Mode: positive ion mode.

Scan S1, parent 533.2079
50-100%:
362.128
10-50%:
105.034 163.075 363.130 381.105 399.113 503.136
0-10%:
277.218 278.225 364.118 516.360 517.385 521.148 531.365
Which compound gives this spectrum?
Likely C#CCN(Cc1cc2c(=O)[nH]c(C)nc2cc1C)c1ccc(C(=O)NC(CCc2nn[nH]n2)C(=O)O)c(F)c1 (C26H25FN8O4, [M+H]+). Class: Benzene and substituted derivatives. (p = 0.77). It comes off at 6.0 min.
Chance of each structure for C26H25FN8O4 [M+H]+: C#CCN(Cc1cc2c(=O)[nH]c(C)nc2cc1C)c1ccc(C(=O)NC(CCc2nn[nH]n2)C(=O)O)c(F)c1: 77% | other: 23%

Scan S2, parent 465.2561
50-100%:
385.292 [C20H42NaO5+ (loss of HPO3)]
10-50%:
386.297 451.365
0-10%:
119.053 133.083 195.118 205.127 227.204 265.254 387.296 411.294 426.204 444.179 463.276
Identity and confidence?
[M+Na]+ of C20H43O8P; a weak lead is CCCCCCCCCCCCOCCOCCOCCOCCOP(=O)(O)O or something close to it. This ion alone may not settle the call. (p = 0.60). It comes off at 6.3 min.

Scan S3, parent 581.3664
50-100%:
501.377 581.365 [C30H54NaO9+ (precursor)]
10-50%:
325.211 502.380
0-10%:
161.097 [C11H13O+] 283.265 330.309 457.348 479.399 480.393 501.294 503.382 543.027 579.363
Annotation?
Tentative composition C30H54NaO9+. This ion alone may not settle the call. (p = 0.68). It comes off at 7.5 min.

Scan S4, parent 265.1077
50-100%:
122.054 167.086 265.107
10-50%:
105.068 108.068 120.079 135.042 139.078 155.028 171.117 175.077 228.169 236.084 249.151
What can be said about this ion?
Tentative composition C14H17O5+. A better scan would help confirm this. It comes off at 2.7 min.

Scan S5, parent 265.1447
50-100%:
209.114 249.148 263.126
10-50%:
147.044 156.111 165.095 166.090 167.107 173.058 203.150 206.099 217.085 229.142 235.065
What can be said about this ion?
Tentative composition C15H21O4+. A better scan would help confirm this. It comes off at 3.1 min.

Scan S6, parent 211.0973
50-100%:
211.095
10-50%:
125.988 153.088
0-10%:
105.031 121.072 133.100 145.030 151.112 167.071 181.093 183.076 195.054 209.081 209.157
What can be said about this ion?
Tentative composition C11H15O4+. A better scan would help confirm this. It comes off at 3.0 min.

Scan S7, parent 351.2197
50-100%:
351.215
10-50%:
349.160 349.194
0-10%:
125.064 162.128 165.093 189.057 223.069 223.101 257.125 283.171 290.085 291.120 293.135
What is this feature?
Tentative composition C20H31O5+. A better scan would help confirm this. It comes off at 3.3 min.

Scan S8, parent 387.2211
50-100%:
191.107 [C12H15O2+] 237.148 [C14H21O3+]
10-50%:
135.080 [C9H11O+] 145.063 [C10H9O+] 173.097 192.111 238.157 385.226 385.251
0-10%:
119.083 147.078 [C10H11O+] 174.102 282.276 371.233
What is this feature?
Tentative composition C23H31O5+. (p = 0.53). It comes off at 5.5 min.
Chance of each structure for C23H30O5 [M+H]+: CCOCC(O)COc1ccc(C(C)(C)c2ccc(OCC3CO3)cc2)cc1: 32% | other: 68%

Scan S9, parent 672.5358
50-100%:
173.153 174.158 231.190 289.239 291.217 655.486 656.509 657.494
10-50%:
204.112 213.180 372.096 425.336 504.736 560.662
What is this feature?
Tentative composition C36H75NNaO8+. This ion alone may not settle the call. It comes off at 6.9 min.

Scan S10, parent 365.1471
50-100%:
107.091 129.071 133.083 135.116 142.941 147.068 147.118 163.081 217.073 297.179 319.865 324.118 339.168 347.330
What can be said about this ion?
Tentative composition C19H22N2NaO4+. This ion alone may not settle the call. It comes off at 6.9 min.

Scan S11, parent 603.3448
50-100%:
227.127 [C12H19O4+] 397.224 [C21H33O7+] 415.231 [C21H35O8+]
10-50%:
125.096 [C8H13O+] 135.088 171.105 228.136 398.231 416.234 549.311 567.318 [C30H47O10+ (loss of 2 H2O)] 568.322 585.327 [C30H49O11+ (loss of H2O)] 586.325
Identity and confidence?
Tentative composition C30H51O12+. It comes off at 5.2 min.

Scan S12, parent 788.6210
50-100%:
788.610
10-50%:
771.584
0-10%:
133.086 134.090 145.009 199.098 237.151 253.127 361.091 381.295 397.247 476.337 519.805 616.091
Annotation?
Tentative composition C44H87NO8P+. A better scan would help confirm this. It comes off at 7.8 min.

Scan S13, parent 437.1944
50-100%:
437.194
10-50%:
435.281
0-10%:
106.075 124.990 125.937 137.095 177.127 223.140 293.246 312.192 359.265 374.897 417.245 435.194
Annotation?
Tentative composition C24H30NaO6+. This ion alone may not settle the call. It comes off at 5.2 min.

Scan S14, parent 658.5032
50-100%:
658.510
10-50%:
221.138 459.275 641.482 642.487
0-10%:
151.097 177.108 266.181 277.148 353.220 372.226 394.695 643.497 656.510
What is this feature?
Ion formula C33H72NO11+; adduct and structure open. A better scan would help confirm this. It comes off at 6.8 min.

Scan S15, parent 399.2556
50-100%:
199.072 299.163 [C12H28O6P+]
10-50%:
98.984 [H4O4P+] 105.035 [C7H5O+] 163.077 300.159 399.251 [C18H40O7P+ (precursor)]
0-10%:
101.100 105.070 [C8H9+] 143.011 200.075 212.151 226.094 379.322
What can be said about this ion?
Likely Tri(butoxyethyl)phosphate, CCCCOCCOP(=O)(OCCOCCCC)OCCOCCCC or a close isomer (C18H39O7P, [M+H]+). (p = 0.71). It comes off at 6.1 min.
Chance of each structure for C18H39O7P [M+H]+: Tri(butoxyethyl)phosphate, CCCCOCCOP(=O)(OCCOCCCC)OCCOCCCC: 47% | tris[1-(2-methylpropoxy)ethyl] phosphate, CC(C)COC(C)OP(=O)(OC(C)OCC(C)C)OC(C)OCC(C)C: 9% | tris(1-propoxypropyl) phosphate, CCCOC(CC)OP(=O)(OC(CC)OCCC)OC(CC)OCCC: 5% | other: 39%

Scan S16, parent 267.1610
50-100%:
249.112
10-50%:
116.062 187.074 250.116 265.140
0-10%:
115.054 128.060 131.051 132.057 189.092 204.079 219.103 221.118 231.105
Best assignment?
Likely metal adduct ion. (p = 0.56). It comes off at 2.6 min.

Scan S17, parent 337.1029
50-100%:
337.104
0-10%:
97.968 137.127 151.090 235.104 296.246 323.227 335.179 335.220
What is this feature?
Ion formula C18H18NaO5+; adduct and structure open. This ion alone may not settle the call. It comes off at 7.8 min.

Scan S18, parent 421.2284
50-100%:
341.267 [C18H38NaO4+ (loss of HPO3)]
10-50%:
239.150 342.268 407.338
0-10%:
141.112 175.153 195.118 217.076 221.138 227.200 241.062 301.121 341.401 421.225
Identity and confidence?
Tentatively Tri(butoxyethyl)phosphate, CCCCOCCOP(=O)(OCCOCCCC)OCCOCCCC (C18H39O7P, [M+Na]+). A better scan would help confirm this. (p = 0.61). It comes off at 6.3 min.
Chance of each structure for C18H39O7P [M+Na]+: Tri(butoxyethyl)phosphate, CCCCOCCOP(=O)(OCCOCCCC)OCCOCCCC: 61% | other: 39%

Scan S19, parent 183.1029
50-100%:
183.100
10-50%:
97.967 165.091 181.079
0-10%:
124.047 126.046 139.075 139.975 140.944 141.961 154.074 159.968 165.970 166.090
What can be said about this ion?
Tentative composition C10H15O3+. A better scan would help confirm this. It comes off at 1.4 min.

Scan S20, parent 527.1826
50-100%:
181.050 [C9H9O4+]
10-50%:
153.055 [C8H9O3+] 182.053 185.081 [C9H13O4+] 325.092 [C15H17O8+] 343.101 [C15H19O9+]
0-10%:
110.037 125.059 [C7H9O2+] 138.029 140.045 154.062 199.061 [C9H11O5+] 275.088 344.105
Identity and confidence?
[M+H]+ of C24H30O13; a weak lead is COc1cc(C(=O)OCC2OC(Oc3cc(OC)c(OC)c(OC)c3)C(O)C(O)C2O)cc(OC)c1O or something close to it. Class: Tannins. (p = 0.53). It comes off at 3.2 min.
Chance of each structure for C24H30O13 [M+H]+: COc1cc(C(=O)OCC2OC(Oc3cc(OC)c(OC)c(OC)c3)C(O)C(O)C2O)cc(OC)c1O: 12% | COc1cc(OC)c(OC2OC(COC(=O)c3cc(OC)c(O)c(OC)c3)C(O)C(O)C2O)c(OC)c1 (in silico): 4% | other: 84%

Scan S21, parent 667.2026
50-100%:
353.079
10-50%:
354.084 355.080
0-10%:
105.033 [C7H5O+] 160.993 273.204 336.124 342.074 351.214 351.246 356.076 358.297 389.212 511.656
What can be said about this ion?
Tentative composition C32H36NaO14+. A better scan would help confirm this. (p = 0.78). It comes off at 5.4 min.

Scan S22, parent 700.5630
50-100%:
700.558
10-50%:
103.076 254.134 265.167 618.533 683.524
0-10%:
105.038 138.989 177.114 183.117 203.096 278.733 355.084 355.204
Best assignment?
Tentative composition C36H78NO11+. A better scan would help confirm this. It comes off at 7.9 min.

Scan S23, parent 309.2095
50-100%:
193.122 [C12H17O2+]
10-50%:
194.126 291.193 [C18H27O3+ (loss of H2O)] 307.151 307.233
0-10%:
133.109 137.093 161.099 221.069 223.137 234.139 239.192 265.215 [C17H29O2+ (loss of CO2)] 275.206
Annotation?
A weak lead: FA 18:4;O2, C18H28O4, [M+H]+. (p = 0.61). It comes off at 5.7 min.

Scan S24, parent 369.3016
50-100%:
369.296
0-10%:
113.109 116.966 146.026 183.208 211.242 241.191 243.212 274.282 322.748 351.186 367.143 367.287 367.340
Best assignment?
Tentative composition C22H41O4+. A better scan would help confirm this. It comes off at 7.4 min.

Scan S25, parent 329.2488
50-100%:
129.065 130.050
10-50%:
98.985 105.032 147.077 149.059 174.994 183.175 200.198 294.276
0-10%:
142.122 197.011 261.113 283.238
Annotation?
Tentative composition C22H33O2+. Much of the strong signal is not assigned to this ion. It comes off at 4.9 min.

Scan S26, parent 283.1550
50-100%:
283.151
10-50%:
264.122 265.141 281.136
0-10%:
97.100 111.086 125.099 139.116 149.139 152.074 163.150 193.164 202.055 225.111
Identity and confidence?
Tentative composition C15H23O5+. A better scan would help confirm this. It comes off at 2.4 min.

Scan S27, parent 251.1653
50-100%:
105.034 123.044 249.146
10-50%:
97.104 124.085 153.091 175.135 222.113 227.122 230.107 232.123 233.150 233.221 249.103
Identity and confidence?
Tentative composition C15H23O3+. A better scan would help confirm this. It comes off at 3.8 min.

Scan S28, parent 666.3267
50-100%:
649.305 [C30H49O15+ (loss of NH3)] 666.331 [C30H52NO15+ (precursor)]
10-50%:
111.044 [C6H7O2+] 155.069 [C8H11O3+] 455.131 650.309 651.312
0-10%:
113.058 [C6H9O2+] 127.078 156.075 173.078 217.106 [C10H17O5+] 575.359 663.420
What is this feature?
C30H52NO15+; most likely C30H48O15 as [M+NH4]+. No structure assigned. A better scan would help confirm this. (p = 0.79). It comes off at 4.8 min.
Chance of each structure for C30H48O15 [M+NH4]+: O=C1CCCCC(=O)OCCOCCOC(=O)CCCCC(=O)OCCOCCOC(=O)CCCCC(=O)OCCOCCO1 (in silico): 15% | other: 85%

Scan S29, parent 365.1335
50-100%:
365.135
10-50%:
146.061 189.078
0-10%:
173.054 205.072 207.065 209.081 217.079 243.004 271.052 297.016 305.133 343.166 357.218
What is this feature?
Ion formula C20H22NaO5+; adduct and structure open. This ion alone may not settle the call. It comes off at 1.4 min.

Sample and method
Organism or sample type: Homo sapiens
Acquired on: maXis
This injection: material: skin swab
Project: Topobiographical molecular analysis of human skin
